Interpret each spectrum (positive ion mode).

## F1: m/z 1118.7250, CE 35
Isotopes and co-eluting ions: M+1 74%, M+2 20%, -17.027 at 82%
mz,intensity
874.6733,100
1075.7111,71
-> Ion formula probably C60H96N9O11+. Another ion of the same compound would help confirm this. Confidence 0.68. RT = 17.8 min.
Peak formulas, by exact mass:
- 1075.7111: C59H95N8O10+ (loss of HNCO)

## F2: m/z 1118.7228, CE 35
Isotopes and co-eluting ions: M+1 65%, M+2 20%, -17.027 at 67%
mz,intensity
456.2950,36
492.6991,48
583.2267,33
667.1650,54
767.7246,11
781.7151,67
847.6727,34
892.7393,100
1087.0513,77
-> Ion formula probably C60H96N9O11+. Another ion of the same compound would help confirm this. RT = 18.1 min

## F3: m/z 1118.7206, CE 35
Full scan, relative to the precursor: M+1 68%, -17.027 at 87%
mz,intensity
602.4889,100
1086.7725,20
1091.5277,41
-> Ion formula probably C60H96N9O11+. Another ion of the same compound would help confirm this. Much of the strong signal is not assigned to this ion. RT = 18.3 min

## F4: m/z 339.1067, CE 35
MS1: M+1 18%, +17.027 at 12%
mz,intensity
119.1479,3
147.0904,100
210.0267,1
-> Reads as siloxane background ion. A better scan would help confirm this. Confidence 0.93. RT = 18.3 min

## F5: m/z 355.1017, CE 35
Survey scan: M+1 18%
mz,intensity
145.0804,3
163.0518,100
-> The ion is C16H19O9+. A better scan would help confirm this. Much of the strong signal is not assigned to this ion. RT = 18.4 min

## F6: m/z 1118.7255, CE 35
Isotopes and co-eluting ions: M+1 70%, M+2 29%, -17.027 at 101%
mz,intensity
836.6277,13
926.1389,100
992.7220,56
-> Ion formula probably C60H96N9O11+. Another ion of the same compound would help confirm this. Much of the strong signal is not assigned to this ion. RT = 18.4 min

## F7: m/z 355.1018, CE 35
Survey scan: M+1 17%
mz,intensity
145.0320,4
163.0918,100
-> The ion is C16H19O9+. A better scan would help confirm this. Much of the strong signal is not assigned to this ion. RT = 18.4 min

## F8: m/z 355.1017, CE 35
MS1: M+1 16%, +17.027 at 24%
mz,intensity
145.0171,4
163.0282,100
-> The ion is C16H19O9+. A better scan would help confirm this. Much of the strong signal is not assigned to this ion. RT = 18.5 min

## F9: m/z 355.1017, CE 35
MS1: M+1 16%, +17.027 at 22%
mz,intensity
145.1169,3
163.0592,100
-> [M+H]+ of C16H18O9; probably Chlorogenic Acid, O=C(C=Cc1ccc(O)c(O)c1)OC1CC(O)(C(=O)O)CC(O)C1O or a near isomer. A better scan would help confirm this. Confidence 0.81. RT = 18.5 min.
Ranked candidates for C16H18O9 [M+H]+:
- 0.43 Chlorogenic Acid, O=C(C=Cc1ccc(O)c(O)c1)OC1CC(O)(C(=O)O)CC(O)C1O
- 0.10 Cryptochlorogenic acid, O=C(C=Cc1ccc(O)c(O)c1)OC1C(O)CC(O)(C(=O)O)CC1O
- 0.08 1-Caffeoylquinic acid, O=C(C=Cc1ccc(O)c(O)c1)OC1(C(=O)O)CC(O)C(O)C(O)C1
- 0.03 O=C(C=Cc1ccc(O)c(O)c1)OC1CC(O)C(C(=O)O)C(O)C1O
- 0.03 O=C(C=Cc1ccc(O)c(O)c1)OC(=O)C1(O)CC(O)C(O)C(O)C1
- 0.33 none of these
Peak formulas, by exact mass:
- 163.0592: C6H11O5+

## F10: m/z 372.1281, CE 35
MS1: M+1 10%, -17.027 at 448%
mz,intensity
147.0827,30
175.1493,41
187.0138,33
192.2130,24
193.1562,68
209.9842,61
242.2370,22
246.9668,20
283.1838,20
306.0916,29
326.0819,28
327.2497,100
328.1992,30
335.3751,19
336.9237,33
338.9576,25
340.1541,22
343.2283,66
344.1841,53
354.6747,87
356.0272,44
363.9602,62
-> The ion is C16H22NO9+. Another ion of the same compound would help confirm this. Much of the strong signal is not assigned to this ion. RT = 18.5 min

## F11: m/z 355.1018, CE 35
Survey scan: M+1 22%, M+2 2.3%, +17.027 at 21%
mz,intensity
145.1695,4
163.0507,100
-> The ion is C16H19O9+. A better scan would help confirm this. Much of the strong signal is not assigned to this ion. RT = 18.5 min

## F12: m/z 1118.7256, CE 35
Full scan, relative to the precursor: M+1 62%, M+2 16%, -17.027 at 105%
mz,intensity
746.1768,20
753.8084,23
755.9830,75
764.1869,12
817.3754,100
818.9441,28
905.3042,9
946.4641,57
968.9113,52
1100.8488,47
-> Ion formula probably C60H96N9O11+. Another ion of the same compound would help confirm this. Much of the strong signal is not assigned to this ion. RT = 18.5 min

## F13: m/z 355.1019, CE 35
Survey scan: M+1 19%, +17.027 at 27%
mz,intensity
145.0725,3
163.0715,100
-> The ion is C16H19O9+. A better scan would help confirm this. Much of the strong signal is not assigned to this ion. RT = 18.5 min

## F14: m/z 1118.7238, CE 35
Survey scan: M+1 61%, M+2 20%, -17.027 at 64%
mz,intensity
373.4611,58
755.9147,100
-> Ion formula probably C60H96N9O11+. Another ion of the same compound would help confirm this. Much of the strong signal is not assigned to this ion. RT = 18.7 min

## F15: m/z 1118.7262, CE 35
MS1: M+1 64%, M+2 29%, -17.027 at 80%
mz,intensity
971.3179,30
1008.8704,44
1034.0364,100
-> Ion formula probably C60H96N9O11+. Another ion of the same compound would help confirm this. Much of the strong signal is not assigned to this ion. RT = 19.3 min

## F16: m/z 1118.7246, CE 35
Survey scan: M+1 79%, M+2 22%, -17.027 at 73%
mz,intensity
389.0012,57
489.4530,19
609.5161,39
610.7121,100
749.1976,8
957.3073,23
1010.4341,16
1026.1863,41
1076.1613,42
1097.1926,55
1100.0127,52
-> Ion formula probably C60H96N9O11+. Another ion of the same compound would help confirm this. Much of the strong signal is not assigned to this ion. RT = 19.7 min

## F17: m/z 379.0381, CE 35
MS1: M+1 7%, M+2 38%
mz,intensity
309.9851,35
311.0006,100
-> Reads as inorganic or metal-containing ion. A better scan would help confirm this. Confidence 0.78. RT = 19.9 min

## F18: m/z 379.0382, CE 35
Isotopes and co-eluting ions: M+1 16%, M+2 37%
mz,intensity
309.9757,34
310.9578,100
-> Reads as inorganic or metal-containing ion. A better scan would help confirm this. Confidence 0.78. RT = 20.0 min

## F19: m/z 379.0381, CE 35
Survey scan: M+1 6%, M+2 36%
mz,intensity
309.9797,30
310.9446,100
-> Reads as inorganic or metal-containing ion. A better scan would help confirm this. Confidence 0.78. RT = 20.0 min

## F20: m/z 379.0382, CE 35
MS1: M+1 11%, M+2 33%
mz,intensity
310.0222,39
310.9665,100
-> Reads as inorganic or metal-containing ion. A better scan would help confirm this. Confidence 0.78. RT = 20.0 min

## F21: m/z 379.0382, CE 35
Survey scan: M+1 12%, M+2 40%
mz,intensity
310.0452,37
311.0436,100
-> Reads as inorganic or metal-containing ion. A better scan would help confirm this. Confidence 0.78. RT = 20.1 min

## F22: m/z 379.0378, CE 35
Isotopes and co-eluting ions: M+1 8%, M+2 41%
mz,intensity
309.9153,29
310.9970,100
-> Reads as inorganic or metal-containing ion. A better scan would help confirm this. Confidence 0.78. RT = 20.1 min

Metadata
Species named by the depositors: Brassica oleracea var. capitata
Acquired on: LTQ-FT (Thermo Fisher Scientific)
Sample metadata: tissue: leaf; organism: Brassica oleracea var. capitata; cultivar: K7-705
Project: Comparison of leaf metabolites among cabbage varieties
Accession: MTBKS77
